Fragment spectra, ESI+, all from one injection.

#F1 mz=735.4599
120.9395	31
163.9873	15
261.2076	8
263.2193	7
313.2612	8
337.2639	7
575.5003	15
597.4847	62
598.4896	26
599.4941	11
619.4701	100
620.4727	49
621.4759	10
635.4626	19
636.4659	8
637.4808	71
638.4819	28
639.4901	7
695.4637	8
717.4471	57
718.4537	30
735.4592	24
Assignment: Ion formula probably C39H69NaO9P+. A better scan would help confirm this. Estimated probability 0.79. RT = 6.9 min.
Fragment ions: 597.4847 C37H66NaO4+ | 637.4808 C39H66NaO5+ (loss of H3PO4) | 717.4471 C39H67NaO8P+ (loss of H2O) | 718.4537 C39H68NaO8P+• | 735.4592 precursor

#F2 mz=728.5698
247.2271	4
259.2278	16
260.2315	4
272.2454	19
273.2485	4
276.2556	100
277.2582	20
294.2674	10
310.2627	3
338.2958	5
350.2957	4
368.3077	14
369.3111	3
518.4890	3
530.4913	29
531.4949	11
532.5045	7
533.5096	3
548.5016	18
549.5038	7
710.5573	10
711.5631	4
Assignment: Ion formula probably C41H78NO9+. A better scan would help confirm this. RT = 7.1 min

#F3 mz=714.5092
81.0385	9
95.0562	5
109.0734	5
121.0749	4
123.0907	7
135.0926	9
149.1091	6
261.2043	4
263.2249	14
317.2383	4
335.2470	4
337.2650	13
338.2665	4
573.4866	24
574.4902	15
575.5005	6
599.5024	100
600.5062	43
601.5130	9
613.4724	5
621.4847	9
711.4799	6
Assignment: Likely formula C39H72NO8P ([M+H]+, ion C39H73NO8P+). Estimated probability 0.76. RT = 6.7 min.
Fragment ions: 263.2249 C17H29NO+• | 573.4866 C37H65O4+ | 575.5005 C37H67O4+ | 621.4847 C34H70O7P+ (loss of C5H3NO)

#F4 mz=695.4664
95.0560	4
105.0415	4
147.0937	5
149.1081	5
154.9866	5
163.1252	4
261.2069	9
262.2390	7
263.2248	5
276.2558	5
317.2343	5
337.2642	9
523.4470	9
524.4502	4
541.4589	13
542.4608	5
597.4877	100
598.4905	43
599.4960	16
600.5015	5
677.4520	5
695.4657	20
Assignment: Ion formula probably C39H68O8P+. Estimated probability 0.60. RT = 6.9 min.
Fragment ions: 261.2069 C14H29O4+ | 541.4589 C36H61O3+ | 597.4877 C39H65O4+ (loss of H3PO4) | 677.4520 C39H66O7P+ (loss of H2O) | 695.4657 precursor

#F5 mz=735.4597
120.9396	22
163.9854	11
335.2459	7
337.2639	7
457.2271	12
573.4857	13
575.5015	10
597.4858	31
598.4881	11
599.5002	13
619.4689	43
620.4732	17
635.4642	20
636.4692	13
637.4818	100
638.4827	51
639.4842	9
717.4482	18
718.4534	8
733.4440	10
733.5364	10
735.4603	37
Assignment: Tentatively the lipid PA 36:4;O (C39H69O9P, [M+Na]+). A better scan would help confirm this. Estimated probability 0.53. RT = 6.8 min.
Fragment ions: 597.4858 C37H66NaO4+ | 599.5002 C37H68NaO4+ | 637.4818 C39H66NaO5+ (loss of H3PO4) | 717.4482 C39H67NaO8P+ (loss of H2O) | 735.4603 precursor

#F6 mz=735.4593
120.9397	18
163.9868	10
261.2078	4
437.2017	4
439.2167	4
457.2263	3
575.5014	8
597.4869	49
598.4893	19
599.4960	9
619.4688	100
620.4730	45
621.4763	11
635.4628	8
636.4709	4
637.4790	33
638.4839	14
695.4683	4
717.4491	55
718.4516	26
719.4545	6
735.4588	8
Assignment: Ion formula probably C39H69NaO9P+. A better scan would help confirm this. RT = 6.9 min

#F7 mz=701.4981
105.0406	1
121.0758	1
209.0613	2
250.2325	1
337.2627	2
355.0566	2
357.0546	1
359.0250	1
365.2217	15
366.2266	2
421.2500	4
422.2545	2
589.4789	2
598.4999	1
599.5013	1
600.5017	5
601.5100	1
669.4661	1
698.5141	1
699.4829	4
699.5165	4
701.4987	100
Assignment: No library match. No confident formula. Low-mass fragments fit 121.0758 C7H9N2+. RT = 7.0 min

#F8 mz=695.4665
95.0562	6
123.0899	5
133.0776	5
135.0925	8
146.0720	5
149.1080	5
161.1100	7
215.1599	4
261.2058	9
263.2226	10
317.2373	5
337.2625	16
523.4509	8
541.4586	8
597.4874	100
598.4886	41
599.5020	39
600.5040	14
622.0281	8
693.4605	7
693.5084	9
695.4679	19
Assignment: Ion formula probably C39H68O8P+. Estimated probability 0.60. RT = 6.9 min.
Fragment ions: 261.2058 C14H29O4+ | 263.2226 C14H31O4+ | 541.4586 C36H61O3+ | 597.4874 C39H65O4+ (loss of H3PO4) | 599.5020 C39H67O4+ (loss of HO4P) | 695.4679 precursor

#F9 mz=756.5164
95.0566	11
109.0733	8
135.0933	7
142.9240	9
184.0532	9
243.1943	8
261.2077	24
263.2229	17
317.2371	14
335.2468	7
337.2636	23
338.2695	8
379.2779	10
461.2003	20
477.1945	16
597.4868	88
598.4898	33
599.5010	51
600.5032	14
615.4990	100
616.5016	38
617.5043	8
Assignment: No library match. No confident formula. RT = 7.0 min

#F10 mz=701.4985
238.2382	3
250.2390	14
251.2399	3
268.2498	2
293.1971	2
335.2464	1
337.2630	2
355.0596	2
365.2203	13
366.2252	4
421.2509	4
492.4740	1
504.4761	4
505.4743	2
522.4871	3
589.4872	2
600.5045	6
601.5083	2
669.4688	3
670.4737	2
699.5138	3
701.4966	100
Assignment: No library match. No confident formula. Mass differences fit CH4O to 669.4688. RT = 7.0 min

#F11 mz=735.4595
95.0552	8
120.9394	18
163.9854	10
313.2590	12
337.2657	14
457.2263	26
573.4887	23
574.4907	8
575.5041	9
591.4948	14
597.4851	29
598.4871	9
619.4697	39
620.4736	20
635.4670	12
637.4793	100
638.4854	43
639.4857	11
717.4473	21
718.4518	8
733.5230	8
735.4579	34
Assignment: Tentatively the lipid PA 36:4;O (C39H69O9P, [M+Na]+). A better scan would help confirm this. Estimated probability 0.52. RT = 6.8 min.
Fragment ions: 573.4887 C37H65O4+ | 597.4851 C37H66NaO4+ | 637.4793 C39H66NaO5+ (loss of H3PO4) | 717.4473 C39H67NaO8P+ (loss of H2O) | 735.4579 precursor

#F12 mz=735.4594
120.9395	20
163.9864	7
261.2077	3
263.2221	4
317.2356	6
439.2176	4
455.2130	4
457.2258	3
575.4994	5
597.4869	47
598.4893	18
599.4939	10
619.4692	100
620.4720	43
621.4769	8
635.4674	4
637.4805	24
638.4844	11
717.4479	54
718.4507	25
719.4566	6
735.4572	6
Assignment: Ion formula probably C39H69NaO9P+. A better scan would help confirm this. RT = 7.0 min

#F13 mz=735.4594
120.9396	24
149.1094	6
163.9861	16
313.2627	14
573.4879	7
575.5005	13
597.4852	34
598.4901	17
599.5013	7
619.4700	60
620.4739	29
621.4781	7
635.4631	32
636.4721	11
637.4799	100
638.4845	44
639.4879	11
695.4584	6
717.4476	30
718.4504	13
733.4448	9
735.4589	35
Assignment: Tentatively the lipid PA 36:4;O (C39H69O9P, [M+Na]+). A better scan would help confirm this. Estimated probability 0.54. RT = 6.9 min.
Fragment ions: 597.4852 C37H66NaO4+ | 599.5013 C37H68NaO4+ | 637.4799 C39H66NaO5+ (loss of H3PO4) | 717.4476 C39H67NaO8P+ (loss of H2O) | 735.4589 precursor

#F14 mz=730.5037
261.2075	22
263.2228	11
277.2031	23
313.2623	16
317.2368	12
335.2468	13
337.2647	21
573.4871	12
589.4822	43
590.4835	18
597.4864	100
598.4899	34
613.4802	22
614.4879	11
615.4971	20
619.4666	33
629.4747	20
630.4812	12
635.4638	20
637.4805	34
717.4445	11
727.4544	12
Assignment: Ion formula probably C39H73NO9P+. A better scan would help confirm this. RT = 6.9 min

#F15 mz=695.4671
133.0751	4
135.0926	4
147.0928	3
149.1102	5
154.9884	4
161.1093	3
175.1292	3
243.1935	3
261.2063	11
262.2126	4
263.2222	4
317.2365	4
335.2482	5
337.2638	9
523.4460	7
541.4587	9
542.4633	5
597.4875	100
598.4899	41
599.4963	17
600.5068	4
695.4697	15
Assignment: Ion formula probably C39H68O8P+. Estimated probability 0.60. RT = 6.9 min.
Fragment ions: 154.9884 C6H4O3P+ | 261.2063 C14H29O4+ | 263.2222 C14H31O4+ | 541.4587 C36H61O3+ | 597.4875 C39H65O4+ (loss of H3PO4) | 695.4697 precursor

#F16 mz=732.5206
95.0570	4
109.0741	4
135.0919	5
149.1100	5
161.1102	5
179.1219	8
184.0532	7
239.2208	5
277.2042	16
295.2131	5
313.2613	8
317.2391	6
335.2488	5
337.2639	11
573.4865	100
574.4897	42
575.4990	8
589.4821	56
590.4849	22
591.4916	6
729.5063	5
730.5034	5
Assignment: Ion formula probably C39H75NO9P+. This ion alone may not settle the call. Estimated probability 0.73. RT = 6.7 min.
Fragment ions: 277.2042 C17H27NO2+• | 295.2131 C14H31O6+ | 573.4865 C37H65O4+ | 589.4821 C37H65O5+ | 591.4916 C37H68O3P+

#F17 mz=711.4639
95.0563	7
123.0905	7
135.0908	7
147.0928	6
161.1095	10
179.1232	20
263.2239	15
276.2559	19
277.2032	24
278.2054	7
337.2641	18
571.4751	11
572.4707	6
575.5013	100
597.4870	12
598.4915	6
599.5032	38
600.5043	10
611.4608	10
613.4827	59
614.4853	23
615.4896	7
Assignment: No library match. No confident formula. Mass differences fit H3PO4 to 613.4827. Low-mass fragments fit 135.0908 C8H11N2+. RT = 7.1 min

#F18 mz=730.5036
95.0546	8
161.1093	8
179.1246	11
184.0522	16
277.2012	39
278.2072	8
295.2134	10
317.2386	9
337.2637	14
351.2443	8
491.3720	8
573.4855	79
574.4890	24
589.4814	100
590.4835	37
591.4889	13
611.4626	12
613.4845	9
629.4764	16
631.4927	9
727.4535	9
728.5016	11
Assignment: Probably PE 34:3;O, C39H72NO9P, as [M+H]+. A better scan would help confirm this. Estimated probability 0.75. RT = 6.8 min.
Fragment ions: 277.2012 C14H29O5+ | 491.3720 C30H51O5+ | 573.4855 C37H65O4+ | 589.4814 C37H65O5+ | 611.4626 C32H68O8P+ | 631.4927 C39H67O6+ (loss of H6NO3P)

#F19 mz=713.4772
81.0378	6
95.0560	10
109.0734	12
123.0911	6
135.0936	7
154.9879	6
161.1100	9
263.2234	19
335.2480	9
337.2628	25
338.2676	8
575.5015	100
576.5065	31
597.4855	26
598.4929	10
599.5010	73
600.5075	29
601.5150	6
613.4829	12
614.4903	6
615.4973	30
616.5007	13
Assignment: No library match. No confident formula. Mass differences fit H3PO4 to 615.4973. Low-mass fragments fit 123.0911 C7H11N2+. RT = 6.9 min

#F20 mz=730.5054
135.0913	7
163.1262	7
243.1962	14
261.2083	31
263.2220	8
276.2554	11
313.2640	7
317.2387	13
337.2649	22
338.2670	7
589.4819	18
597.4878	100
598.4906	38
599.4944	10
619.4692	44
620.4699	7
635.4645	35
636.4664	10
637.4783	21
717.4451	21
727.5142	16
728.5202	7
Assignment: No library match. No confident formula. Mass differences fit C2H8NO4P to 589.4819. Low-mass fragments fit 135.0913 C8H11N2+. RT = 7.0 min

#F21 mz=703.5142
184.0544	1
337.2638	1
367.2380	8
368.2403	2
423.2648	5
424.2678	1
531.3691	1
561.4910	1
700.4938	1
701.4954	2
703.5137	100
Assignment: Ion formula probably C38H73NO8P+. What was isolated is the M+1 isotope of that ion. RT = 6.7 min

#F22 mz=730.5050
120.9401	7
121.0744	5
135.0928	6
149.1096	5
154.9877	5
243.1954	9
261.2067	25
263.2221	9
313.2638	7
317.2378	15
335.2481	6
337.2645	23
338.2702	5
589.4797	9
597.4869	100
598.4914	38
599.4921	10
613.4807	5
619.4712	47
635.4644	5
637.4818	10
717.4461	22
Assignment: Ion formula probably C39H73NO9P+. A better scan would help confirm this. RT = 7.0 min

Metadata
Species: Agaricus buckmacadooi
Mass spectrometer: impact HD
Sample metadata: material: mushroom fruiting body tissue; extract: methanol; setting: wild collected, mushroom festival, rural
Title: Mount Pisgah Mushrooms 2019 Samples
Tags: Mushrooms, Mount Pisgah
